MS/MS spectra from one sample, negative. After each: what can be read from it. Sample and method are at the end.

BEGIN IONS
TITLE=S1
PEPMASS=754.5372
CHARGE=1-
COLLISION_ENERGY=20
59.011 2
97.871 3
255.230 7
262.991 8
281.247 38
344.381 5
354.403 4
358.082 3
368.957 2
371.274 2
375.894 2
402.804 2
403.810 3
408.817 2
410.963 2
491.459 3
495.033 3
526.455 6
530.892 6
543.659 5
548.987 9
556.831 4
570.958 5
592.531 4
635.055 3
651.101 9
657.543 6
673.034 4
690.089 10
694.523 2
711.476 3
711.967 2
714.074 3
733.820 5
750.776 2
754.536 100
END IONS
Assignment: Tentative composition C42H77NO8P-. RT = 499 s

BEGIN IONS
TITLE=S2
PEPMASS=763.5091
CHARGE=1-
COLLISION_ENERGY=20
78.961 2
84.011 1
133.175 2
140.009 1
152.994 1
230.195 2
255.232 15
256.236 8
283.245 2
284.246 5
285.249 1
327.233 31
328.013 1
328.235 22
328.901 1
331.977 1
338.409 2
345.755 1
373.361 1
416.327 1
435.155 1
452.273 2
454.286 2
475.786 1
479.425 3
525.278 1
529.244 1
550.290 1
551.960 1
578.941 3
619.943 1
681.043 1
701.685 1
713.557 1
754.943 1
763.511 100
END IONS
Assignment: Likely the lipid PE 38:6 (C43H74NO8P, [M-H]-). The selected precursor is its M+1 isotope peak. RT = 457 s

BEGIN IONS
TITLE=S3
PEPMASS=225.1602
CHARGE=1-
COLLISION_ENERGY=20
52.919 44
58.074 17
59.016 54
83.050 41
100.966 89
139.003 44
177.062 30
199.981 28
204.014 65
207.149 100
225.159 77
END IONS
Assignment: Composition C12H21N2O2-; not identified further. Some main peaks are unassigned, so the spectrum may be mixed. RT = 518 s

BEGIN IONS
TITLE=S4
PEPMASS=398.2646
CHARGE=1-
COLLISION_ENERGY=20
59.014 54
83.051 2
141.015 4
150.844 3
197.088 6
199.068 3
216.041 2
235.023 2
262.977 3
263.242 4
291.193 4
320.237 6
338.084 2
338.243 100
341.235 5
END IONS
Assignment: Precursor loses C2H4O2 to 338.243. By mass alone: 59.014 C2H3O2-. Ranked ion formulas (unconfirmed): C20H36N3O5- (score 0.38, explains 49%). RT = 466 s

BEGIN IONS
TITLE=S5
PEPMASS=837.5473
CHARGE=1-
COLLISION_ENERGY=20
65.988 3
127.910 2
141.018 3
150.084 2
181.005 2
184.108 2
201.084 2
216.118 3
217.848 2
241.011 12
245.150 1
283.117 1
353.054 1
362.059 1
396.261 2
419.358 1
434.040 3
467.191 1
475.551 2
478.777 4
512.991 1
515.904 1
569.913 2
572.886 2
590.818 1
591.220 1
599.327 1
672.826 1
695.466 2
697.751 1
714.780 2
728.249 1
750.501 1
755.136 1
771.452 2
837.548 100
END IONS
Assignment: Likely the lipid PI 34:0 (C43H83O13P, [M-H]-). RT = 500 s

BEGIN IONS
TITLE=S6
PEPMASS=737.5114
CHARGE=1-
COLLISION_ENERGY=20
59.013 2
114.877 2
283.263 21 C18H35O2-
303.206 2
303.232 69 C20H31O2-
304.237 6
337.864 2
433.272 2
451.282 6 C22H44O7P-
737.511 100 precursor
END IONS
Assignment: C42H74O8P-; most likely C42H75O8P as [M-H]-. No structure assigned. Class: Glycerophospholipids. RT = 494 s.
Possible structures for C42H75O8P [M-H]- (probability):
  CCCCCC=CCC=CCC=CCC=CCCCC(=O)OC(COC(=O)CCCCCCCCCCCCCCCCC)COP(=O)(O)OC (in silico), p=0.12
  CCCC=CCC=CCCCCCCCC(=O)OCC(COP(=O)(O)OC)OC(=O)CCCCCCCCCCCC=CCC=CCCCCC, p=0.07
  CCC=CCC=CCC=CCCCCCCCC(=O)OC(COC(=O)CCCCCCCCCC=CCCCCCCCC)COP(=O)(O)OC, p=0.04
  something else, p=0.77

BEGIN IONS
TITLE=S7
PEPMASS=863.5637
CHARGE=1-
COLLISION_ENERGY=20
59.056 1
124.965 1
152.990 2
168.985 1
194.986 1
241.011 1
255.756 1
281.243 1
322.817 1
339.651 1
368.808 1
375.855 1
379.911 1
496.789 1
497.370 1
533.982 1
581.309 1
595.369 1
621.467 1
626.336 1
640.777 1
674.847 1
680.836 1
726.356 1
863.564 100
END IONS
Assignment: C45H84O13P-; most likely C45H85O13P as [M-H]-. No structure assigned. RT = 518 s

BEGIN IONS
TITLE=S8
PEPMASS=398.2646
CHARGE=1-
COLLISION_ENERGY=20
40.017 4
41.997 11
59.014 63 C2H3O2-
60.018 4
149.099 3
158.926 3
165.896 5
220.075 5
236.950 2
320.231 4
329.900 3
336.023 4
338.245 100 C18H32N3O3- loss of C2H4O2
339.242 5
339.927 6
349.038 6
380.328 3
391.269 3
END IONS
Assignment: Tentative composition C20H36N3O5-. A better scan would help confirm this. RT = 507 s

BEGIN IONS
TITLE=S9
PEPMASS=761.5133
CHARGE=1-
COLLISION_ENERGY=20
85.006 2
151.151 1
177.168 1
283.241 8 C21H31-
283.263 24 C18H35O2-
325.005 1
327.231 48 C22H31O2-
327.279 2
328.235 6
418.244 1
451.282 9 C22H44O7P-
587.071 1
619.510 3 C42H67O3-
674.482 3
701.473 2
761.511 100 precursor
END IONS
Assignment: C44H74O8P-; most likely C44H75O8P as [M-H]-. No structure assigned. Class: Glycerophospholipids. A better scan would help confirm this. RT = 474 s.
Possible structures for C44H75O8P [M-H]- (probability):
  CCC=CCC=CCC=CCC=CCC=CCC=CCCC(=O)OC(COC(=O)CCCCCCCCCCCCCCCC)COP(=O)(O)OCC, p=0.11
  CCC=CCC=CCC=CCC=CCC=CCC=CCCC(=O)OC(COC(=O)CCCCCCCCCCCCCCCCC)COP(=O)(O)OC, p=0.09
  CCC=CCC=CCC=CCC=CCC=CCC=CCCC(=O)OC(COC(=O)CCCCCCCCCCCCCCC)COP(=O)(O)OCCC, p=0.08
  something else, p=0.72

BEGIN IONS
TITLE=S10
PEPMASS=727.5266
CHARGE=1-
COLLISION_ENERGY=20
108.091 3
112.986 2
127.054 1
153.015 2
181.028 2
188.955 3
208.895 3
253.214 8
281.248 68 C18H33O2-
283.833 3
320.988 2
349.032 3
389.244 2
398.929 2
411.345 2
430.982 1
445.269 5
463.283 2
464.282 2
553.139 2
569.954 2
607.341 2
667.440 1
727.528 100 precursor
END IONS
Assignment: [M-H]- of C41H77O8P; a weak lead is CCCCCCCCC=CCCCCCCCC(=O)OCC(COP(=O)(O)OCC)OC(=O)CCCCCCCC=CCCCCCCCC or something close to it. Class: Glycerophospholipids. RT = 514 s.
Possible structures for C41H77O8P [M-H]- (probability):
  CCCCCCCCC=CCCCCCCCC(=O)OCC(COP(=O)(O)OCC)OC(=O)CCCCCCCC=CCCCCCCCC, p=0.31
  CCCCCCCCC=CCCCCCCCC(=O)OCC(COP(=O)(O)OC)OC(=O)CCCCCCCC=CCCCCCCCCC, p=0.05
  something else, p=0.64

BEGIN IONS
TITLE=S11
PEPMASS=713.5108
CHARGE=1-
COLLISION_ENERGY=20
59.014 2
253.214 2
281.248 100 C18H33O2-
281.883 3
282.248 4
431.257 4 C22H40O6P-
449.267 6 C22H42O7P-
713.512 100 precursor
END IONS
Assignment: [M-H]- of C40H75O8P; a weak lead is CCCCCCCCC=CCCCCCCCC(=O)OCC(COP(=O)(O)OC)OC(=O)CCCCCCCC=CCCCCCCCC or something close to it. RT = 488 s.
Possible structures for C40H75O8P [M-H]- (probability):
  CCCCCCCCC=CCCCCCCCC(=O)OCC(COP(=O)(O)OC)OC(=O)CCCCCCCC=CCCCCCCCC, p=0.11
  CCCCCCCC=CCCCCCCCC(=O)OCC(COP(=O)(O)OCC)OC(=O)CCCCCCCC=CCCCCCCCC, p=0.06
  CCCCCCC=CCCCCCCCCCC(=O)OC(COC(=O)CCCCCCCC=CCCCCCC)COP(=O)(O)OCCC, p=0.05
  something else, p=0.78

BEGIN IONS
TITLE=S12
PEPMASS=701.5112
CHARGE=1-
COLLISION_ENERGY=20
125.002 2
255.231 41 C16H31O2-
256.233 2
281.249 52 C18H33O2-
282.252 2
313.230 2
437.268 3 C21H42O7P-
463.281 3 C23H44O7P-
470.999 1
537.260 1
681.063 1
701.512 100 precursor
END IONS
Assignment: Composition C39H74O8P-; not identified further. A better scan would help confirm this. RT = 497 s

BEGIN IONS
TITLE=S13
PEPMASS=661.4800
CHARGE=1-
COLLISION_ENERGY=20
61.987 3
255.232 100 C16H31O2-
256.232 2
405.241 4 C20H38O6P-
423.250 7 C20H40O7P-
661.481 90 precursor
END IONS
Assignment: [M-H]- of C36H71O8P; a weak lead is CCCCCCCCCCCCCCCC(=O)OCC(COP(=O)(O)OC)OC(=O)CCCCCCCCCCCCCCC or something close to it. RT = 467 s.
Possible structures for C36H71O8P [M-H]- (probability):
  CCCCCCCCCCCCCCCC(=O)OCC(COP(=O)(O)OC)OC(=O)CCCCCCCCCCCCCCC, p=0.50
  CCCCCCCCCCCCCCCCCC(=O)OC(COC(=O)CCCCCCCCCCCCC)COP(=O)(O)OC, p=0.06
  CCCCCCCCCCCCCCCCC(=O)OC(COC(=O)CCCCCCCCCCCCCC)COP(=O)(O)OC, p=0.06
  something else, p=0.38

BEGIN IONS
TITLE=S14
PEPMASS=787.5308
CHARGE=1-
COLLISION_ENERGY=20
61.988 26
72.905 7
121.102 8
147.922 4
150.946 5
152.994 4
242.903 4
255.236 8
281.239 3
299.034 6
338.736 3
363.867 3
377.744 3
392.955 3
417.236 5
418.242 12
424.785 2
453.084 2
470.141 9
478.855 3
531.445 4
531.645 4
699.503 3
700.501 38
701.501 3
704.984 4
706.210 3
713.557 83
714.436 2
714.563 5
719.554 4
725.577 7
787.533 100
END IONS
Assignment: Composition C42H77NO10P-; not identified further. The selected precursor is its M+1 isotope peak. RT = 462 s

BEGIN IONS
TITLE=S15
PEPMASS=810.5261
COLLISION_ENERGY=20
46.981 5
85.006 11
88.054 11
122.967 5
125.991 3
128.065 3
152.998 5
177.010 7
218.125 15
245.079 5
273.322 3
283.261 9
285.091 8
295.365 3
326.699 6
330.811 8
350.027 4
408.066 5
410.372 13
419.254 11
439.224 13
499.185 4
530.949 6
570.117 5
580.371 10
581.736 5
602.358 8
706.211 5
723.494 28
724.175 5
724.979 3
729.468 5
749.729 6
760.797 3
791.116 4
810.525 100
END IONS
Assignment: Tentative composition C44H77NO10P-. RT = 472 s

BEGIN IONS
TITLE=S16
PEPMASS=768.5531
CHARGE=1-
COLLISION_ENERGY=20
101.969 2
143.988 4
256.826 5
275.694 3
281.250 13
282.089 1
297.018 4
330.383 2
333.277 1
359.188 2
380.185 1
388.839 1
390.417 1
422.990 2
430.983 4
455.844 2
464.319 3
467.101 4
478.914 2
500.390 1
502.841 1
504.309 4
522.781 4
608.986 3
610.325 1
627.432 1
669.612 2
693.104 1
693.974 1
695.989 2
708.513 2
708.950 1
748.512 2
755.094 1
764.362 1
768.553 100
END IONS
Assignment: Tentative composition C43H79NO8P-. RT = 503 s

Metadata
Organism listed for the study: Mesocricetus auratus
Acquired on: Agilent 6545 QTOF
Sample: chromatography: Reversed phase; Agilent InfinityLab Poroshell 120 EC-C18 (100 x 3mm,2.7um); material: Brain
Study: Advanced Lipidomics Using UHPLC-ESI-QTOF-MS/MS Reveals Novel Lipids in Hibernating Syrian Hamsters
Repository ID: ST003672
